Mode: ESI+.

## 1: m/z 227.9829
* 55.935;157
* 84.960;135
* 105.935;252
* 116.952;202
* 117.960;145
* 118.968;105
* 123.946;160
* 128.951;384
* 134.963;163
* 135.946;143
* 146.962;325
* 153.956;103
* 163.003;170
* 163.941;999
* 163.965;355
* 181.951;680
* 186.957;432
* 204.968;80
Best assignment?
Likely inorganic or metal-containing ion. RT = 116 s

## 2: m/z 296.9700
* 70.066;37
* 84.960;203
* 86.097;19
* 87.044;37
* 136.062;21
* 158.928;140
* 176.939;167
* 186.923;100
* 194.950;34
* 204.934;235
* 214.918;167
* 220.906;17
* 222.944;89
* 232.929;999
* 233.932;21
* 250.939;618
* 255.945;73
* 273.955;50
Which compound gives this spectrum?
Likely inorganic or metal-containing ion. RT = 116 s

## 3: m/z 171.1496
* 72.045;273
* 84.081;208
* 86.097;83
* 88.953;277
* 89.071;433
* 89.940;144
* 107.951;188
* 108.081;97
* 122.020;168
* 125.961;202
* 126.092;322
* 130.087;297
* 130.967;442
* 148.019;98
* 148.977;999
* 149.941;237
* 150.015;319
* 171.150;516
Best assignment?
Ion formula C9H19N2O+; adduct and structure open. Much of the strong signal is not assigned to this ion. RT = 117 s

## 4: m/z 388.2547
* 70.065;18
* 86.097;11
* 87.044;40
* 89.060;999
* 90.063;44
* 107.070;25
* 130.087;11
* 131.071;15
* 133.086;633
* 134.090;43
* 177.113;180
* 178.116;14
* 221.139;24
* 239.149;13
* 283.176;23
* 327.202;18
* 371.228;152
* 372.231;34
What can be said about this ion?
[M+NH4]+ of C16H34O9, probably Octaethylene glycol, OCCOCCOCCOCCOCCOCCOCCOCCO. Likely class: Organooxygen compounds. RT = 117 s.
Ranked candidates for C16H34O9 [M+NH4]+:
- Octaethylene glycol, OCCOCCOCCOCCOCCOCCOCCOCCO 0.90
- not listed 0.10
Peak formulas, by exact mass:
- 371.228: C16H35O9+ (NH3 lost)
- 177.113: C8H17O4+
- 133.086: C6H13O3+
- 89.060: C4H9O2+
- 87.044: C4H7O2+

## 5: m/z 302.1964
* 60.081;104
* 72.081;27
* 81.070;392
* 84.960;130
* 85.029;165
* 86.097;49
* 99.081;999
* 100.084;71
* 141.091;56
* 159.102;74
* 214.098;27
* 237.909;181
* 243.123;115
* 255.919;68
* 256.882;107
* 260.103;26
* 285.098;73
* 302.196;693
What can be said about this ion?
C15H28NO5+; most likely C15H27NO5 as [M+H]+. No structure assigned. RT = 118 s.
Ranked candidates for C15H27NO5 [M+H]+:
- CC1CCCC(CC(=O)OC(CC(=O)[O-])C[N+](C)(C)C)O1 (in silico) 0.12
- CCC1CCC(CC(=O)OC(CC(=O)[O-])C[N+](C)(C)C)O1 (in silico) 0.03
- not listed 0.85
Peak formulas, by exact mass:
- 302.196: C15H28NO5+ (precursor)
- 243.123: C12H19O5+ (C3H9N lost)
- 159.102: C8H15O3+
- 141.091: C8H13O2+
- 99.081: C6H11O+
- 86.097: C5H12N+
- 85.029: C4H5O2+
- 81.070: C6H9+
- 60.081: C3H10N+

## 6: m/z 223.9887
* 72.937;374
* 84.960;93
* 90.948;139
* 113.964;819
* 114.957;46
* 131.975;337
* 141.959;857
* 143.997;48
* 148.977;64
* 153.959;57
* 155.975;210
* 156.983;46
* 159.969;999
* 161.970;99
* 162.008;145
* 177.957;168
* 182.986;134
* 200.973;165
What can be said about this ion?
Likely inorganic or metal-containing ion. RT = 118 s

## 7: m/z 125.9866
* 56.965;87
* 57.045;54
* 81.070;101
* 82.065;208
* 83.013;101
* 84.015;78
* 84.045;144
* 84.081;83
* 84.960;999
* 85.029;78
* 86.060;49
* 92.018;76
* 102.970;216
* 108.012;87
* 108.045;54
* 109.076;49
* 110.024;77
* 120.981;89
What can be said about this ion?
Likely inorganic or metal-containing ion. This scan alone may not settle the call. RT = 119 s

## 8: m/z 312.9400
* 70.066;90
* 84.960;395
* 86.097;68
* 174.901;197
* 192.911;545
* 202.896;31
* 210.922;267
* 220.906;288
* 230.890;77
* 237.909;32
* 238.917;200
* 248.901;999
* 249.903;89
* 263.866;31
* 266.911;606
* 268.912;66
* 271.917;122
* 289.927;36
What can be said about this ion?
Likely inorganic or metal-containing ion. RT = 120 s

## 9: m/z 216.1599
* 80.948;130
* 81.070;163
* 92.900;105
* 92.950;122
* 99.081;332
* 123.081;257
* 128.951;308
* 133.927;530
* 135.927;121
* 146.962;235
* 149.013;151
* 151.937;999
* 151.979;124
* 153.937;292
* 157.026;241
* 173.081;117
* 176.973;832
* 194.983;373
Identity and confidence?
Ion formula probably C11H22NO3+. Much of the strong signal is not assigned to this ion. RT = 122 s

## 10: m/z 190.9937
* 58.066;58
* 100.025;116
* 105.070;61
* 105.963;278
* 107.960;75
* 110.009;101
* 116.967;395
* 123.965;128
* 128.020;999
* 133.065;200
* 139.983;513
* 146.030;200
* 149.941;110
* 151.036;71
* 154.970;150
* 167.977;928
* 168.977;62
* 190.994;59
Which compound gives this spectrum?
Likely inorganic or metal-containing ion. RT = 123 s

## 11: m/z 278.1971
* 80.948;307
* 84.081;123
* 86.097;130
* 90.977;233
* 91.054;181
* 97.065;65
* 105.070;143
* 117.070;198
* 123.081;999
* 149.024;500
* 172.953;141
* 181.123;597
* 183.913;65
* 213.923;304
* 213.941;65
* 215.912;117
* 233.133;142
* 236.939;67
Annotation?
Low-mass fragments fit 86.097 C5H12N+, 84.081 C5H10N+. RT = 123 s

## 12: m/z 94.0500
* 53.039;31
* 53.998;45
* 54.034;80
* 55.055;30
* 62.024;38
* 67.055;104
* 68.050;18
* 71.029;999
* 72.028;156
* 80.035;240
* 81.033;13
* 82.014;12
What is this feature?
Ion formula probably C2H8NO3+. This ion alone may not settle the call. Much of the strong signal is not assigned to this ion. RT = 124 s

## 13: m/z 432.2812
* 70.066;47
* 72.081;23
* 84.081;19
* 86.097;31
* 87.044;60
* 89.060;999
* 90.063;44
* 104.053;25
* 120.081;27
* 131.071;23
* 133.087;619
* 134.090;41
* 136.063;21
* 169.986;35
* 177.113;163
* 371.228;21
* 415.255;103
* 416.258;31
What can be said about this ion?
[M+NH4]+ of C18H38O10, probably Nonaethylene glycol, OCCOCCOCCOCCOCCOCCOCCOCCOCCO. Likely class: Organooxygen compounds. RT = 126 s.
Ranked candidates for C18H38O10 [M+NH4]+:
- Nonaethylene glycol, OCCOCCOCCOCCOCCOCCOCCOCCOCCO 0.86
- not listed 0.14
Peak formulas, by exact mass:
- 415.255: C18H39O10+ (NH3 lost)
- 177.113: C8H17O4+
- 133.087: C6H13O3+
- 89.060: C4H9O2+
- 87.044: C4H7O2+

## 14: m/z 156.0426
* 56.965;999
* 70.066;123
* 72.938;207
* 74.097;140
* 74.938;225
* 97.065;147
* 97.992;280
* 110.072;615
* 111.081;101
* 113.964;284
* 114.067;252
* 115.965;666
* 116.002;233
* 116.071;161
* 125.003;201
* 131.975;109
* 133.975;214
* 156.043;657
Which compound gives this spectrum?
Ion formula probably C3H11NO4P+. The call may need more than this one scan. Much of the strong signal is not assigned to this ion. RT = 126 s

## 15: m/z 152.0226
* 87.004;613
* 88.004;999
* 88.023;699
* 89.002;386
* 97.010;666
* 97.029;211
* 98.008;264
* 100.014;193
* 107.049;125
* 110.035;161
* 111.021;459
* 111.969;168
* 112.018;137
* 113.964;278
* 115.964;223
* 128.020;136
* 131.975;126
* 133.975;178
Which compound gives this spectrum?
No annotation. RT = 128 s

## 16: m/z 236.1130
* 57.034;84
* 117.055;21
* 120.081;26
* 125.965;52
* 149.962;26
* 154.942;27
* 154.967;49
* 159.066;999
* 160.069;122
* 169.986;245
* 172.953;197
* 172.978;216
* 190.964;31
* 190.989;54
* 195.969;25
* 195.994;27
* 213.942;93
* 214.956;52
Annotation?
[M+NH4]+ of C9H14O6, probably triacetin, CC(=O)OCC(COC(C)=O)OC(C)=O. RT = 130 s.
Ranked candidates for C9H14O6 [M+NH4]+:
- triacetin, CC(=O)OCC(COC(C)=O)OC(C)=O 0.80
- 1,1-diacetyloxypropan-2-yl acetate, CC(=O)OC(C)C(OC(C)=O)OC(C)=O 0.04
- not listed 0.16
Peak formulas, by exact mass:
- 159.066: C7H11O4+ (C2H7NO2 lost)
- 57.034: C3H5O+

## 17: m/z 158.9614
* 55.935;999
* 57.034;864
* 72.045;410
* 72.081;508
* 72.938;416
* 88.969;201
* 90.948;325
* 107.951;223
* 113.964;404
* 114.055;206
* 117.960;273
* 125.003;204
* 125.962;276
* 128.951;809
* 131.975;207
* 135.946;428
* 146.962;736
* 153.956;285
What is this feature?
Likely inorganic or metal-containing ion. RT = 134 s

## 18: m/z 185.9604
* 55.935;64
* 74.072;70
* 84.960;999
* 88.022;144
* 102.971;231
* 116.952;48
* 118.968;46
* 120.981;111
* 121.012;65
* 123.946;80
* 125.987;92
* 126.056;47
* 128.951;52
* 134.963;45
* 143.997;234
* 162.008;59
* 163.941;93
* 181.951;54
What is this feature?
Likely calcium adduct ion: CaC6H3O3Na+. RT = 134 s

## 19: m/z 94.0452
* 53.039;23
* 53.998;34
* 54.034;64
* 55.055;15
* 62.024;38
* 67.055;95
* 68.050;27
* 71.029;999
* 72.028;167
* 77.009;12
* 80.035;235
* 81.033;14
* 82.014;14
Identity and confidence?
No confident match or formula. RT = 135 s

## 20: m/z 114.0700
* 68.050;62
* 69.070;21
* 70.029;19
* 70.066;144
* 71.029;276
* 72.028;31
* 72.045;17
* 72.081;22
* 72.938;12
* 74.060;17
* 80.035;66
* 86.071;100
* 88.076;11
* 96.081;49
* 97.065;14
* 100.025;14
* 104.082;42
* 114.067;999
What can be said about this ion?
Unassigned. RT = 135 s

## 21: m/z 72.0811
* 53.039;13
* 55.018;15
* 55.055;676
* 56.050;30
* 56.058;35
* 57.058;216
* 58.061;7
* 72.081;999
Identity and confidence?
Ion formula probably C4H10N+. RT = 137 s.
Peak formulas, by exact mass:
- 72.081: C4H10N+ (precursor)
- 56.050: C3H6N+ (CH4 lost)
- 55.055: C4H7+ (NH3 lost)

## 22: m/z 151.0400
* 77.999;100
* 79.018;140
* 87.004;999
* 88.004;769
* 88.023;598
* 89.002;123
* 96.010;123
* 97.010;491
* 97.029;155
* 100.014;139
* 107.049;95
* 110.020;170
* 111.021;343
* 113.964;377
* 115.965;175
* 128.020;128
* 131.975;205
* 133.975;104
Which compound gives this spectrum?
Low-mass fragments fit 107.049 C7H7O+, 97.029 C5H5O2+, 79.018 C5H3O+. RT = 139 s

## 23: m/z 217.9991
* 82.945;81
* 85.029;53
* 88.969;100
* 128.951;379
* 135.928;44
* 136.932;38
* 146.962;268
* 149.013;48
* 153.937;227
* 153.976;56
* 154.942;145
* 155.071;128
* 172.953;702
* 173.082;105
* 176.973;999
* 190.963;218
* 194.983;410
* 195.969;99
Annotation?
Likely inorganic or metal-containing ion. RT = 140 s

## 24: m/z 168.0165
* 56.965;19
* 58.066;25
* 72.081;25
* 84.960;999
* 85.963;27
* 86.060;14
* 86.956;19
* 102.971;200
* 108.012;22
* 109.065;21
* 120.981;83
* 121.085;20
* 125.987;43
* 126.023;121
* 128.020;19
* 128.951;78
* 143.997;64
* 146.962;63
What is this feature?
Likely inorganic or metal-containing ion. RT = 143 s

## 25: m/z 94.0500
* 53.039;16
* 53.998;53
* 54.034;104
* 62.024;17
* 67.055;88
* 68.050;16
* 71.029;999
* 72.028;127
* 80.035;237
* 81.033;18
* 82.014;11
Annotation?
Ion formula probably C2H8NO3+. This ion alone may not settle the call. Much of the strong signal is not assigned to this ion. RT = 145 s

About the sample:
Sample origin: Mus musculus
Mass spectrometer: Q Exactive
Study design: Mice were raised for 10 weeks under normal oxygen or intermittent hypoxia.
Run details: material: pulmonary artery
Project: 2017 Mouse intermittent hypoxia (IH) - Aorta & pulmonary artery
Tags: intermittent hypoxia, Pulmonary Artery, Aorta
Accession: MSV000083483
